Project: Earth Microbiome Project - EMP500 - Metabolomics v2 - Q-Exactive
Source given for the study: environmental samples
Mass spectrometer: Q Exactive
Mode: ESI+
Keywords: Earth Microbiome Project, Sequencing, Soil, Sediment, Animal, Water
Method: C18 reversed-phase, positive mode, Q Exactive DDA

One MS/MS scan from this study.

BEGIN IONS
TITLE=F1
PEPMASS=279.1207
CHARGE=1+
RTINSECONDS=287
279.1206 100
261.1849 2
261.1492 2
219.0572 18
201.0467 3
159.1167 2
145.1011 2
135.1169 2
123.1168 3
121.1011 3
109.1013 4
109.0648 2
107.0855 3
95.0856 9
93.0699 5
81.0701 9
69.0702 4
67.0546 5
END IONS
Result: Best ion formula, uncertain: C13H20NaO5+.
Peak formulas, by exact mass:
- 279.1206 precursor
- 159.1167 C12H15+
- 145.1011 C11H13+
- 135.1169 C10H15+
- 123.1168 C9H15+
- 109.1013 C8H13+
- 109.0648 C7H9O+
- 107.0855 C8H11+
- 95.0856 C7H11+
- 93.0699 C7H9+
- 81.0701 C6H9+
- 69.0702 C5H9+
- 67.0546 C5H7+
